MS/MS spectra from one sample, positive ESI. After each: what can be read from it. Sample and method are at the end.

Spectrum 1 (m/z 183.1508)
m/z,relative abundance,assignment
72.0846,3174,
72.9413,418,
85.0650,691,C5H9O+ (C5H10N2 lost)
113.9655,447,
141.9605,536,
156.1376,10000,C9H18NO+ (HCN lost)
157.1400,545,
159.9655,1030,
183.1489,5156,C10H19N2O+ (precursor)
ID: C10H19N2O+; most likely C10H18N2O as [M+H]+. No structure assigned. A better scan would help confirm this. Retention 111 s.
Ranked candidates: N-(1-cyano-2-methylpropyl)-3-methylbutanamide, CC(C)CC(=O)NC(C#N)C(C)C as [M+H]+ (0.07) | Valrocemide, CCCC(CCC)C(=O)NCC(N)=O as [M+H-H2O]+ (0.04) | N-(1-cyano-2-methylpropyl)-2,2-dimethylpropanamide, CC(C)C(C#N)NC(=O)C(C)(C)C as [M+H]+ (0.03) | none of these (0.86)

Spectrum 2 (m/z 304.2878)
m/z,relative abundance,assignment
74.0605,74,C3H8NO+
88.0751,189,C4H10NO+
113.0614,166,C6H9O2+
118.0855,235,C5H12NO2+
122.0808,500,C4H12NO3+
202.1660,51,
256.2631,1279,C16H34NO+ (CH4O2 lost)
257.2687,188,
286.2757,135,C17H36NO2+ (H2O lost)
304.2843,10000,C17H38NO3+ (precursor)
ID: Ion formula probably C17H38NO3+. Retention 113 s.

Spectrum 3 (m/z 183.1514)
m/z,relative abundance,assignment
72.0820,8071,C4H10N+
106.9436,307,
113.9626,450,
141.9582,417,
156.1382,10000,C9H18NO+ (HCN lost)
157.1414,468,
159.9690,1271,
183.1475,3325,C10H19N2O+ (precursor)
ID: C10H19N2O+; most likely C10H18N2O as [M+H]+. No structure assigned. A better scan would help confirm this. Retention 112 s.

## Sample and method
Sample origin: Euphorbia hyssopifolia
MS platform: Maxis II q-TOF
Preparation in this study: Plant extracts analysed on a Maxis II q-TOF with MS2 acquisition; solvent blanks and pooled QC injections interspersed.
Run details: material: stem
Dataset: Various plant parts
